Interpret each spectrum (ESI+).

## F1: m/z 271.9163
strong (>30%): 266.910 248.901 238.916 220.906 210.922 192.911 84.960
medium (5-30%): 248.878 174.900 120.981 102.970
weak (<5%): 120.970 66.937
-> Likely inorganic or metal-containing ion. Eluted at 9 s.

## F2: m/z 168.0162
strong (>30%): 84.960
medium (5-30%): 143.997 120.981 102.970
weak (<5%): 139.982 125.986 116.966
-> Likely inorganic or metal-containing ion. Eluted at 11 s.

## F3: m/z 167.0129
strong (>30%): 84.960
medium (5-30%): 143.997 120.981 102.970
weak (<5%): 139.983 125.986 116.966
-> Likely inorganic or metal-containing ion. Eluted at 11 s.

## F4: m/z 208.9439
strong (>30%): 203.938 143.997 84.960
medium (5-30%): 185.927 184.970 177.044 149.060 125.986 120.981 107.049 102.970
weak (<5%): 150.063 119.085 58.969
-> Likely inorganic or metal-containing ion. Eluted at 12 s.

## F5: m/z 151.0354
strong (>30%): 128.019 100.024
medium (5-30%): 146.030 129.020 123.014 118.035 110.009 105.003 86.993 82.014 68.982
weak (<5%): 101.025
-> Likely magnesium adduct ion: MgC5H7N2O2+. Eluted at 12 s.

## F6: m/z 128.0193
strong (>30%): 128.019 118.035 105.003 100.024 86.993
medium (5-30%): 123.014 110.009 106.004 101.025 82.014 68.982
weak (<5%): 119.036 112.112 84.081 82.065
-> Likely magnesium adduct ion: MgC3H6NO3+. Eluted at 13 s.

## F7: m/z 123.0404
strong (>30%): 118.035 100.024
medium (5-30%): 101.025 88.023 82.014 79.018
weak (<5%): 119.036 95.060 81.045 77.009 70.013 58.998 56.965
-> Likely magnesium adduct ion: MgC4H7N2O+. Eluted at 13 s.

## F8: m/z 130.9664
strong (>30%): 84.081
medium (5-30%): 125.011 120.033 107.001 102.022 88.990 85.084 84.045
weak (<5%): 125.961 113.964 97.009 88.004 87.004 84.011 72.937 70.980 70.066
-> Likely iron adduct ion: FeC2H5NO2+. A better scan would help confirm this. Eluted at 13 s.

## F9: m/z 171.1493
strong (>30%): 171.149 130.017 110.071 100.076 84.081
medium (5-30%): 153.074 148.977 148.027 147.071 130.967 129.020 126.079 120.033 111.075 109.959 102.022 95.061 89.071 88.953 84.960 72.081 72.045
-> Tentative composition C9H19N2O+. A better scan would help confirm this. Eluted at 13 s.

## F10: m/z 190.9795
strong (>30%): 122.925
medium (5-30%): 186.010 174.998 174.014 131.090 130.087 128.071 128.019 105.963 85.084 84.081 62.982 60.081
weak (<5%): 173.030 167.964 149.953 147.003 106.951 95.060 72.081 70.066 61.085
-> Likely inorganic or metal-containing ion. A better scan would help confirm this. Eluted at 13 s.

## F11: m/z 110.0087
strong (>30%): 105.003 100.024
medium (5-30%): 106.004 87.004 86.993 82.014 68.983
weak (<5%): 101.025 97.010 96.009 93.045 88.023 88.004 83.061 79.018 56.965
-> Likely magnesium adduct ion: MgC3H4NO2+. Eluted at 14 s.

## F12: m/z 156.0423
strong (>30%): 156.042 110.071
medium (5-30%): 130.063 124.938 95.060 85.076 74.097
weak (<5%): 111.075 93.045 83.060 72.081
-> Likely inorganic or metal-containing ion. A better scan would help confirm this. Eluted at 14 s.

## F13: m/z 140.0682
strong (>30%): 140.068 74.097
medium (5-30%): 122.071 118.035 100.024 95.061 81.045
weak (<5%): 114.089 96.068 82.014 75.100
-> Tentative composition C5H11NNaO2+. May be an in-source fragment. Much of the strong signal is not assigned to this ion. Eluted at 14 s.

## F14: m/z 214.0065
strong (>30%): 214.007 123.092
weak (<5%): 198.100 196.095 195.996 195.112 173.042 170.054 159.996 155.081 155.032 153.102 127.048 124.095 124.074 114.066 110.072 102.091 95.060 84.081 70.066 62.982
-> Unassigned. Eluted at 15 s.

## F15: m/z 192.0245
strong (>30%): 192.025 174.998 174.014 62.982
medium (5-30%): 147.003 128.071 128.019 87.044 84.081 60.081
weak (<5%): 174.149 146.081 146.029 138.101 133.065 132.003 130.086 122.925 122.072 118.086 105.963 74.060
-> Losses from the precursor: NH3 to 174.998, H2O to 174.014, CH3NO to 147.003, C5H7NO3 to 62.982. Eluted at 16 s.

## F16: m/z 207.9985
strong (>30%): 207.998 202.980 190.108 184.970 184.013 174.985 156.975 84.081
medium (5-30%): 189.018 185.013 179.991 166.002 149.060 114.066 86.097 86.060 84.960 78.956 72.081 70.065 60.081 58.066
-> Losses from the precursor: C5H7NO3 to 78.956. Eluted at 16 s.

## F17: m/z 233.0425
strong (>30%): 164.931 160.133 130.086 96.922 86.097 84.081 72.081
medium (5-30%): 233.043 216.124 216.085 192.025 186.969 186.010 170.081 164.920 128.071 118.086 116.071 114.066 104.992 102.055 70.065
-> Low-mass fragments fit 128.071 C6H10NO2+, 116.071 C5H10NO2+, 114.066 C4H8N3O+, 102.055 C4H8NO2+, 84.081 C5H10N+, 72.081 C4H10N+, 70.065 C4H8N+. Often a marker: 84.081 (lysine or pipecolate immonium), 70.065 (proline immonium); isomers are possible. Eluted at 16 s.

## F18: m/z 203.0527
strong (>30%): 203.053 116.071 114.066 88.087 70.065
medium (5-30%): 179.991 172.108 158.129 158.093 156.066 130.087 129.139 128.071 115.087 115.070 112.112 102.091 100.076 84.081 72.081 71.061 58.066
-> Low-mass fragments fit 71.061 C3H7N2+. Eluted at 17 s.

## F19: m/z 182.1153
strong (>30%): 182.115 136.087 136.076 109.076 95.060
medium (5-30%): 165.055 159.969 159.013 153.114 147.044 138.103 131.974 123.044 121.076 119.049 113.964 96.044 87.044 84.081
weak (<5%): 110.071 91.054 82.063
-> Tentative composition C8H17NNaO2+. A better scan would help confirm this. Eluted at 17 s.

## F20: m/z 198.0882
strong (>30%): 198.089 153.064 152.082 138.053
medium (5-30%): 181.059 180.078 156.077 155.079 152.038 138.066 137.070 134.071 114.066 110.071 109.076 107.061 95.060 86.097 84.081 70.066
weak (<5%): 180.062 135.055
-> Losses from the precursor: CH2O2 to 152.082. Low-mass fragments fit 156.077 C6H10N3O2+, 152.082 C7H10N3O+, 138.066 C6H8N3O+, 134.071 C7H8N3+, 114.066 C4H8N3O+, 110.071 C5H8N3+, 109.076 C6H9N2+, 107.061 C6H7N2+, 95.060 C5H7N2+, 86.097 C5H12N+, 84.081 C5H10N+, 70.066 C4H8N+. Often a marker: 110.071 (histidine immonium); isomers are possible. Eluted at 17 s.

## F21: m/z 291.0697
strong (>30%): 159.028 [C5H4N4NaO+] 84.081 [C5H10N+]
medium (5-30%): 291.070 [C10H12N4NaO5+ precursor] 273.145 198.974 192.025 [C5H5N4NaO3+•] 169.986 160.133 142.949 132.113 130.086 128.071 [C6H10NO2+] 118.086 116.070 [C5H10NO2+] 70.065 [C4H8N+]
weak (<5%): 273.110 273.057 272.113 175.120 142.939 72.081 [C4H10N+] 62.982
-> [M+Na]+ of C10H12N4O5; best candidate, uncertain: Inosine, O=c1nc[nH]c2c1ncn2C1OC(CO)C(O)C1O. A better scan would help confirm this. Eluted at 17 s.
Ranked candidates for C10H12N4O5 [M+Na]+: Inosine, O=c1nc[nH]c2c1ncn2C1OC(CO)C(O)C1O (0.61); 2-(hydroxymethyl)-5-(7H-purin-6-yloxy)oxolane-3,4-diol, OCC1OC(Oc2ncnc3nc[nH]c23)C(O)C1O (0.03); other (0.36)

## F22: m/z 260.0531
strong (>30%): 213.124 114.066 84.081 [C5H10N+]
medium (5-30%): 260.050 214.127 195.113 189.087 171.149 147.113 144.102 134.045 [C4H8NO4+] 132.077 130.086 [C6H12NO2+] 129.102 100.076 [C5H10NO+] 88.039 [C3H6NO2+] 86.097 [C5H12N+] 86.060 [C4H8NO+] 85.084 84.045 [C4H6NO+] 72.081 [C4H10N+] 70.066 [C4H8N+]
-> Tentative composition C6H15NO8P+. This spectrum alone may not be enough to confirm it. Eluted at 17 s.
Ranked candidates for C6H14NO8P [M+H]+: glycero-3-phosphoserine, NC(COP(=O)(O)OCC(O)CO)C(=O)O (0.46); other (0.54)
